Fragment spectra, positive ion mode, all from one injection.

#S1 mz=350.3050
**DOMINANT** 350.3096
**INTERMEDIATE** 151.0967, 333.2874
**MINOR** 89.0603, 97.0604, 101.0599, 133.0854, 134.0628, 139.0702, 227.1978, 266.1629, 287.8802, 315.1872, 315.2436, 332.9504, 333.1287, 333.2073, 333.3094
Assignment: By mass alone: 101.0599 C5H9O2+, 89.0603 C4H9O2+. Observed at 3.0 min.

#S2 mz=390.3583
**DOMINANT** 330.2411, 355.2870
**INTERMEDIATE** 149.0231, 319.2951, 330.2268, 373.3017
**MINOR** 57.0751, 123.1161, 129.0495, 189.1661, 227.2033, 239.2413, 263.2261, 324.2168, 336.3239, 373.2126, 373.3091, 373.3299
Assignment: By mass alone: 123.1161 C9H15+. Observed at 3.1 min.

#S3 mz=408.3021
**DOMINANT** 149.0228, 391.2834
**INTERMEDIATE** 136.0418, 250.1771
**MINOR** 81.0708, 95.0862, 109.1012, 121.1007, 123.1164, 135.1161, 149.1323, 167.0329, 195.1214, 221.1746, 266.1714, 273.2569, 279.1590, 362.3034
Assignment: By mass alone: 149.1323 C11H17+, 135.1161 C10H15+, 121.1007 C9H13+, 109.1012 C8H13+, 95.0862 C7H11+. Observed at 3.3 min.

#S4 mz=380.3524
**DOMINANT** 102.1280 [C6H16N+]
**INTERMEDIATE** 380.3470
**MINOR** 149.0234, 195.1221, 251.0464, 363.3106
Assignment: Ion formula probably C24H46NO2+. Estimated probability 0.61. Observed at 3.4 min.

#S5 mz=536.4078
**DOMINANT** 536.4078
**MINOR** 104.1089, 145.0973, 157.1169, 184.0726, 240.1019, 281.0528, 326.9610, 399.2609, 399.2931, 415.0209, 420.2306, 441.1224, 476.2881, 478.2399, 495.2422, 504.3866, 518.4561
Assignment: Ion formula probably C28H59NO6P+. Observed at 3.6 min.

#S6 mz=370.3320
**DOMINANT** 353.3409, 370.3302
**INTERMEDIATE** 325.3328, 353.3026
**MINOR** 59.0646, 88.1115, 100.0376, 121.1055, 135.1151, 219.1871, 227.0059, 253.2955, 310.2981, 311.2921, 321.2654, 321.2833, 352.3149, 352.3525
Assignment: Ion formula probably C22H44NO3+. Observed at 3.6 min.

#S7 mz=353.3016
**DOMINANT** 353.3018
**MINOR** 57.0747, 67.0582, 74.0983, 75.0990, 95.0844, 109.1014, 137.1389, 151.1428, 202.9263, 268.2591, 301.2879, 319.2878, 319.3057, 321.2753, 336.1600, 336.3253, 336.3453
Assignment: Mass differences fit CH4O to 321.2753. By mass alone: 109.1014 C8H13+. Observed at 3.8 min.

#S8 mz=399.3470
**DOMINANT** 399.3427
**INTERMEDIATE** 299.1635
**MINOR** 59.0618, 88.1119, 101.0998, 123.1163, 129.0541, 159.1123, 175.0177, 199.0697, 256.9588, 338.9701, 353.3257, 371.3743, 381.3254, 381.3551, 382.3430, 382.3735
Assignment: By mass alone: 123.1163 C9H15+, 88.1119 C5H14N+. Observed at 3.9 min.

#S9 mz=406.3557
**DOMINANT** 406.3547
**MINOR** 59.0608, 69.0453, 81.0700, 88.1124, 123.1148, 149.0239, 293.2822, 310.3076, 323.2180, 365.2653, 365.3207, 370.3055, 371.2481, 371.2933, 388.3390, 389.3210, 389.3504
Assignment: By mass alone: 88.1124 C5H14N+, 81.0700 C6H9+, 69.0453 C3H5N2+, 59.0608 C2H7N2+. Observed at 4.5 min.

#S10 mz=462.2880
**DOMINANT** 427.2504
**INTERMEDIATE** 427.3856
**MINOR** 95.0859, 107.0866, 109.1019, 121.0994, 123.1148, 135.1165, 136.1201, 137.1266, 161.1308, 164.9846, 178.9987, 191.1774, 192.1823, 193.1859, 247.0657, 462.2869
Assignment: Mass differences fit H2O + NH3 to 427.2504. By mass alone: 135.1165 C10H15+, 109.1019 C8H13+. Observed at 4.6 min.

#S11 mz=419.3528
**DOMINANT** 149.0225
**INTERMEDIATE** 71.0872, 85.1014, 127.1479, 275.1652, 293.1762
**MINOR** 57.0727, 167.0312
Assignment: Ion formula probably C27H47O3+. The call may need more than this one scan. Observed at 4.7 min.

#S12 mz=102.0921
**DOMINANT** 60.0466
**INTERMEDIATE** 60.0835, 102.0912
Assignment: Ion formula probably C5H12NO+. Observed at 4.8 min.

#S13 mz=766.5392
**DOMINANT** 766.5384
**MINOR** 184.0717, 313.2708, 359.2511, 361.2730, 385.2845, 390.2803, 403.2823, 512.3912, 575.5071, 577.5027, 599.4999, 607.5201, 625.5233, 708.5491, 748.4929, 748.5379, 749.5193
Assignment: Composition C43H77NO8P+; not identified further. Observed at 5.4 min.

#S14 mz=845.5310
**DOMINANT** 845.5285 [precursor]
**INTERMEDIATE** 507.2485
**MINOR** 184.0708, 339.2888 [C21H39O3+], 340.0346, 387.2928, 409.2684, 459.2501, 507.2098, 532.4923, 533.5101 [C39H65+], 589.2006, 650.5005, 744.4595, 785.4760 [C43H71NaO9P+ (loss of C3H8O)], 787.5864, 787.6313, 827.6633
Assignment: Ion formula probably C46H79NaO10P+. Observed at 5.4 min.

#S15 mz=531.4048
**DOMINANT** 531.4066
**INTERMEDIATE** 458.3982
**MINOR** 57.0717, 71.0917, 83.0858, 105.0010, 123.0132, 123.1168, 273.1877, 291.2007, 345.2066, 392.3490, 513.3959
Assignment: Ion formula probably C33H55O5+. The call may need more than this one scan. Observed at 5.7 min.

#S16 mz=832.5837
**DOMINANT** 832.5883 [precursor]
**INTERMEDIATE** 184.0735 [C5H15NO4P+]
**MINOR** 732.5531
Assignment: C48H83NO8P+; most likely C48H82NO8P as [M+H]+. No structure assigned. Likely class: Glycerophospholipids. Estimated probability 0.85. Observed at 5.9 min.

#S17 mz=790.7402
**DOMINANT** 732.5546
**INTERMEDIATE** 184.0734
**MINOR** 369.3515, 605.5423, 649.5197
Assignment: Ion formula probably C54H96NO2+. Much of the strong signal is not assigned to this ion. Observed at 6.0 min.

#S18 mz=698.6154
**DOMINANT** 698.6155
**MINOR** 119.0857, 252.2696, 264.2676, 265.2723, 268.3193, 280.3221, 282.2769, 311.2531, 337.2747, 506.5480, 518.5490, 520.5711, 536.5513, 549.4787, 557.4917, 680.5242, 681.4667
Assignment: Mass differences fit C6H12O6 to 518.5490. By mass alone: 119.0857 C9H11+. Observed at 6.1 min.

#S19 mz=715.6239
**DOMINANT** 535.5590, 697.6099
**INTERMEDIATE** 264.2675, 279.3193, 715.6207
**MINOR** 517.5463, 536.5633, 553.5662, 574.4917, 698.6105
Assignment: Ion formula probably C46H83O5+. Observed at 6.1 min.

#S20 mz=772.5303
**DOMINANT** 772.5333
**INTERMEDIATE** 385.2740
**MINOR** 184.0732, 290.2749, 361.2737, 383.2593, 388.2593, 390.2785, 412.2650, 508.2735, 631.5096, 754.5034
Assignment: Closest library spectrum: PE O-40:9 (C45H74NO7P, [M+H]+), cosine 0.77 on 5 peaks; too weak to name it. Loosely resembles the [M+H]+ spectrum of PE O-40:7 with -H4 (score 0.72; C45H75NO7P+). Mass differences fit C2H8NO4P to 631.5096. Observed at 6.2 min.

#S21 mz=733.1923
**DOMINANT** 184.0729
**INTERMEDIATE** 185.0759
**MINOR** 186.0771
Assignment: Not annotated. Observed at 6.5 min.

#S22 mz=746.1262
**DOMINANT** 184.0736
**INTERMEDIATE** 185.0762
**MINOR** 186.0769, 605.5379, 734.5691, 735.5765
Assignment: No confident match or formula. Observed at 6.5 min.

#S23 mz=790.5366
**DOMINANT** 605.5504 [C39H73O4+]
**MINOR** 184.0732 [C5H15NO4P+], 649.5140, 747.4901
Assignment: Ion formula probably C45H77NO8P+. Estimated probability 0.83. Observed at 6.9 min.

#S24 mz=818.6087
**DOMINANT** 818.6015 [precursor]
**INTERMEDIATE** 760.5833
**MINOR** 184.0734 [C5H15NO4P+], 633.5800 [C41H77O4+], 677.5493, 759.5336 [C45H76O7P+ (loss of C3H9N)], 775.5129
Assignment: Ion formula probably C48H85NO7P+. Estimated probability 0.70. Observed at 6.9 min.

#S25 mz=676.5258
**DOMINANT** 313.2738 [C19H37O3+], 676.5273 [precursor]
**INTERMEDIATE** 364.2599 [C18H39NO4P+], 535.5070 [C35H67O3+]
**MINOR** 266.2822, 279.2679 [C19H35O+], 436.2820 [C21H43NO6P+], 658.5148
Assignment: A weak lead: PE O-32:1, C37H74NO7P, [M+H]+. Estimated probability 0.62. Observed at 7.0 min.

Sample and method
Source: Mus musculus
Treatment: palmitate + oleate
Genotype: RAGE knockout
Material: macrophages
Method: QTOF positive mode
Study: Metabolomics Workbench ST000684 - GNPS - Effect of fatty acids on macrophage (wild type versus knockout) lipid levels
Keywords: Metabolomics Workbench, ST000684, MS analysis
